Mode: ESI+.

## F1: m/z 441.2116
69.0342	4	C4H5O+
70.0660	4
85.0291	8	C4H5O2+
85.0766	19
91.0548	8	C7H7+
95.0861	5	C7H11+
97.0288	4	C5H5O2+
105.0702	5	C8H9+
107.0858	6	C8H11+
119.0858	13	C9H11+
121.1014	9	C9H13+
127.0390	5	C6H7O3+
133.1012	10	C10H13+
147.1168	4
175.1482	33	C13H19+
177.1638	8	C13H21+
193.0496	100	C10H9O4+
205.1586	6	C14H21O+
Which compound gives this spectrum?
Ion formula probably C22H33O9+. Energy setting: 27.5.

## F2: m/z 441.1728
70.0659	5
86.0970	5
91.0546	3
93.0704	4
107.0857	2
116.0706	2
193.0496	100	C10H9O4+
193.1204	2
194.0532	4
243.0473	2
287.0374	19	C9H12NaO9+
289.0529	12	C9H14NaO9+
337.1620	3
397.1834	12	C18H30NaO8+ (CO2 lost)
423.1628	2
441.1729	79	C19H30NaO10+ precursor
Best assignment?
Ion formula probably C19H30NaO10+. This spectrum alone may not be enough to confirm it. Energy setting: 27.5.
Chance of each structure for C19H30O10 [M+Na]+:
  CC(C)C1=CC(OC2OC(COC(=O)CC(=O)O)C(O)C(O)C2O)C(C)(O)CC1 11%
  C=CC(C)(O)CCC=C(C)COC1OC(COC(=O)CC(=O)O)C(O)C(O)C1O (in silico) 3%
  something else 86%

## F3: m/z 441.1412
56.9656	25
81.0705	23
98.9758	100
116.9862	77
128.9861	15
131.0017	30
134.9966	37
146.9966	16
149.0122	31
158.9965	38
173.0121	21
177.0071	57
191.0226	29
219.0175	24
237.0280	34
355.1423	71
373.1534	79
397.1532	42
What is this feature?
Probably not a sample metabolite as such: calcium adduct ion, CaC17H27N3O8+. Energy setting: 27.5.

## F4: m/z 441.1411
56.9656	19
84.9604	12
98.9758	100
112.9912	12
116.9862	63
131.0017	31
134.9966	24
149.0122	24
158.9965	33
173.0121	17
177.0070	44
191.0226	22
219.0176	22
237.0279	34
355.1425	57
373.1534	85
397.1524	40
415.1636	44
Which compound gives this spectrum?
Probably not a sample metabolite as such: calcium adduct ion, CaC17H27N3O8+. Energy setting: 27.5.

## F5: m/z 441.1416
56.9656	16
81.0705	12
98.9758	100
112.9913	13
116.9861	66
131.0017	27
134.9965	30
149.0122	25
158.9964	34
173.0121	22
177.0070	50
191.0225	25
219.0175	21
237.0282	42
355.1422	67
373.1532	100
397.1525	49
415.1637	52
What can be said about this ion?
Losses from the precursor: CO2 to 397.1525, C3H2O3 to 355.1422. No confident formula. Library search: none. Energy setting: 27.5.

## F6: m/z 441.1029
193.0496	100	C10H9O4+
194.0529	2
What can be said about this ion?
Ion formula probably C19H21O12+. Energy setting: 27.5.

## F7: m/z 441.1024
193.0495	100	C10H9O4+
194.0527	2
Identity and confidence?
Ion formula probably C19H21O12+. Energy setting: 27.5.

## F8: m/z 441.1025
193.0494	100	C10H9O4+
194.0528	2
Which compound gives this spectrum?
Ion formula probably C19H21O12+. Energy setting: 27.5.

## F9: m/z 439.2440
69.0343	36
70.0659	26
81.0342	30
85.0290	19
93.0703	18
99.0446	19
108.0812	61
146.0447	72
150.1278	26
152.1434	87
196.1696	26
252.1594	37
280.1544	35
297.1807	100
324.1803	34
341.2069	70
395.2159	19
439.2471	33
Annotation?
Ranked ion formulas (unconfirmed): C22H35N2O7+ (score 0.53, explains 72%). Under C22H35N2O7+: peaks explained: 341.2069 C17H29N2O5+, 324.1803 C17H26NO5+, 297.1807 C15H25N2O4+, 280.1544 C15H22NO4+, 252.1594 C14H22NO3+, 196.1696 C12H22NO+, 152.1434 C10H18N+, 150.1278 C10H16N+, 146.0447 C5H8NO4+, 108.0812 C7H10N+, 99.0446 C5H7O2+, 93.0703 C7H9+, 85.0290 C4H5O2+, 81.0342 C5H5O+, 70.0659 C4H8N+, 69.0343 C4H5O+. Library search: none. Energy setting: 27.5.

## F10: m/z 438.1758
56.0503	11
67.0550	8	C5H7+
70.0659	90
84.0814	52
85.0892	100
86.0969	34
135.0437	7	C8H7O2+
145.0284	7	C9H5O2+
163.0391	38	C9H7O3+
191.0342	29	C10H7O4+
205.0497	18	C11H9O4+
228.1019	7	C14H14NO2+
229.0857	20	C14H13O3+
246.1123	58	C14H16NO3+
247.0960	24	C14H15O4+
365.0876	11	C17H17O9+ (C4H11N lost)
421.1490	38	C21H25O9+ (NH3 lost)
438.1756	9	C21H28NO9+ precursor
Which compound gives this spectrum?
Ion formula probably C21H28NO9+. Energy setting: 27.5.

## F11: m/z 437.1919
86.0971	2
91.0547	3
93.0704	3
122.0602	4	C7H8NO+
124.0759	10	C7H10NO+
136.0757	100	C8H10NO+
137.0792	2
140.0707	2
152.0706	21	C8H10NO2+
164.0706	86	C9H10NO2+
165.0741	2
182.0812	2
266.1022	16	C13H16NO5+
278.1021	19	C14H16NO5+
287.1389	10	C16H19N2O3+
296.1132	3
401.1705	16	C21H25N2O6+ (2 H2O lost)
Which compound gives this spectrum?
C21H29N2O8+; most likely C21H28N2O8 as [M+H]+. No structure assigned. Energy setting: 27.5.

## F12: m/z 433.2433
67.0550	42	C5H7+
69.0343	50	C4H5O+
79.0549	30	C6H7+
81.0342	32	C5H5O+
81.0705	81	C6H9+
85.0290	100	C4H5O2+
91.0548	32	C7H7+
93.0703	29	C7H9+
95.0860	87	C7H11+
97.0289	48	C5H5O2+
97.0652	30	C6H9O+
105.0702	31	C8H9+
119.0857	29	C9H11+
127.0391	36	C6H7O3+
161.1324	57	C12H17+
179.1432	32	C12H19O+
181.0497	34	C9H9O4+
271.1901	91	C15H27O4+
What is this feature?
Ion formula probably C21H37O9+. Energy setting: 27.5.

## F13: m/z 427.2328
55.0551	23	C4H7+
69.0343	24	C4H5O+
81.0705	13	C6H9+
83.0497	25	C5H7O+
85.0290	54	C4H5O2+
95.0496	37	C6H7O+
95.0860	12	C7H11+
97.0289	19	C5H5O2+
101.0601	17	C5H9O2+
105.0703	12	C8H9+
107.0858	12	C8H11+
109.0651	11	C7H9O+
109.1014	14	C8H13+
145.1011	11	C11H13+
165.1274	75	C11H17O+
205.1584	11	C14H21O+
247.1691	46	C16H23O2+
265.1797	100	C16H25O3+
Which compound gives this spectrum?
C22H35O8+; most likely C22H34O8 as [M+H]+. No structure assigned. Energy setting: 27.5.

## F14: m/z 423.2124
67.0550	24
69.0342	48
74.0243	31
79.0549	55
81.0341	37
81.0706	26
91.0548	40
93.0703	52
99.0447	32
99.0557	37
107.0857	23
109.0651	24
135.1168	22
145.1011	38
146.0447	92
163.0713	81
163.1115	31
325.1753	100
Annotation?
Fragments with one fitting formula: 163.1115 C11H15O+, 146.0447 C5H8NO4+, 145.1011 C11H13+, 135.1168 C10H15+, 109.0651 C7H9O+, 107.0857 C8H11+, 99.0557 C4H7N2O+, 93.0703 C7H9+. Ranked ion formulas (unconfirmed): C21H31N2O7+ (score 0.37, explains 62%). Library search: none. Energy setting: 27.5.

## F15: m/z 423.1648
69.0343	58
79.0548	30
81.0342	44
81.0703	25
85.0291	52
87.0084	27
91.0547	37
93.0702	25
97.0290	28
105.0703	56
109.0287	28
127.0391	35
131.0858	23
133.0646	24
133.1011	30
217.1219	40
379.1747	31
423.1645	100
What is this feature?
Losses from the precursor: CO2 to 379.1747. Fragments with one fitting formula: 133.1011 C10H13+, 133.0646 C9H9O+, 131.0858 C10H11+, 127.0391 C6H7O3+, 109.0287 C6H5O2+, 105.0703 C8H9+, 93.0702 C7H9+, 91.0547 C7H7+, 81.0703 C6H9+. No confident formula. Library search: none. Energy setting: 27.5.

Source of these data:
Species named by the depositors: Hemerocallis fulva
MS platform: Q Exactive
Data set: Reference metabolome of Hemerocallis fulva, several tissues, redundant spectra removed
